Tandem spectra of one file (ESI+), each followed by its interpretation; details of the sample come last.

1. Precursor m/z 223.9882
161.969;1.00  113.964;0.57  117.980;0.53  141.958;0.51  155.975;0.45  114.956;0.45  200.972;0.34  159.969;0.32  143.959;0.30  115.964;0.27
Reads as inorganic or metal-containing ion. Confidence 0.80. Retention time: 491 s.

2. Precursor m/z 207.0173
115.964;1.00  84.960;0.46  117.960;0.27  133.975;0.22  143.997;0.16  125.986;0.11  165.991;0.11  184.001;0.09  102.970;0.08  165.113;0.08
Reads as inorganic or metal-containing ion. This scan alone may not settle the call. Confidence 0.78. Retention time: 500 s.

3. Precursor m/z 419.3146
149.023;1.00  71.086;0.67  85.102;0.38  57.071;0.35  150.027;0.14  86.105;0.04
By mass alone: 149.023 C8H5O3+, 85.102 C6H13+. Often a marker: 149.023 (phthalate); isomers are possible. Formula: undetermined. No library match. Retention time: 484 s.

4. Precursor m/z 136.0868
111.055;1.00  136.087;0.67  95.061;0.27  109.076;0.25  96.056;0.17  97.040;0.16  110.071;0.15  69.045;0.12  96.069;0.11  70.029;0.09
Ion formula probably C7H10N3+. Retention time: 495 s.

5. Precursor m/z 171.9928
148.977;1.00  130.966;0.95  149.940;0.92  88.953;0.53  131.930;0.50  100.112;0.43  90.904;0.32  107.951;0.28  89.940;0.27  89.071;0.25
Reads as inorganic or metal-containing ion. Confidence 0.80. Retention time: 505 s.

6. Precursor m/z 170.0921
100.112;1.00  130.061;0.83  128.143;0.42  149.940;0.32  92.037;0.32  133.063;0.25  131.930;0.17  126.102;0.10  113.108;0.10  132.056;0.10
Ion formula probably C7H12N3O2+. Much of the strong signal is not assigned to this ion. Retention time: 493 s.

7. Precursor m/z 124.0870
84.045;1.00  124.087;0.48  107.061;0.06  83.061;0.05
Likely formula C6H9N3 ([M+H]+, ion C6H10N3+). Much of the strong signal is not assigned to this ion. Retention time: 493 s.

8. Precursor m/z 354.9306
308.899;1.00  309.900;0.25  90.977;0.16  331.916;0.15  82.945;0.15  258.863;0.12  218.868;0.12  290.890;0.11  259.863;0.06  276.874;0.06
Reads as inorganic or metal-containing ion. Confidence 0.80. Retention time: 496 s.

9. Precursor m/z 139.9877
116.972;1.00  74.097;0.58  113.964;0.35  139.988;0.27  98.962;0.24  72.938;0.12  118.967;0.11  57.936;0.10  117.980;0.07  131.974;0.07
Reads as inorganic or metal-containing ion. Confidence 0.80. Retention time: 498 s.

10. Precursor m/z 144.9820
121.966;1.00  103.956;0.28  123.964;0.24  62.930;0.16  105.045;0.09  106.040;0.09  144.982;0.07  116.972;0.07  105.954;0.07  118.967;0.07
Reads as inorganic or metal-containing ion. Confidence 0.80. Retention time: 486 s.

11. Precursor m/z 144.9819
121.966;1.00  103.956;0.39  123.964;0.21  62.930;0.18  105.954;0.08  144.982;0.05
Reads as inorganic or metal-containing ion. Confidence 0.80. Retention time: 497 s.

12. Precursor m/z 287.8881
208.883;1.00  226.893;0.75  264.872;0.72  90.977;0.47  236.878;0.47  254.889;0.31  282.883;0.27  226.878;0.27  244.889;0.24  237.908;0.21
Reads as inorganic or metal-containing ion. Confidence 0.80. Retention time: 502 s.

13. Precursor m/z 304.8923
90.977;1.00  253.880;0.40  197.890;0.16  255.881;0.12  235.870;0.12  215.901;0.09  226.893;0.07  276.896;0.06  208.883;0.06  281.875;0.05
Reads as inorganic or metal-containing ion. Confidence 0.80. Retention time: 503 s.

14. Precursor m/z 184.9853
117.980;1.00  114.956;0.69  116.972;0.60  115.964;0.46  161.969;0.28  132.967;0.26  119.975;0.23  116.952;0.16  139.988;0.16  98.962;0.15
Reads as inorganic or metal-containing ion. Confidence 0.80. Retention time: 485 s.

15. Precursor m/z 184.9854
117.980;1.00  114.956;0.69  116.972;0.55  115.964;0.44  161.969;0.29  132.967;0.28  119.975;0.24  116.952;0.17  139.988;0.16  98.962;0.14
Reads as inorganic or metal-containing ion. Confidence 0.80. Retention time: 495 s.

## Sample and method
Organism: Homo sapiens
MS platform: Q Exactive
Material: blood plasma
Study: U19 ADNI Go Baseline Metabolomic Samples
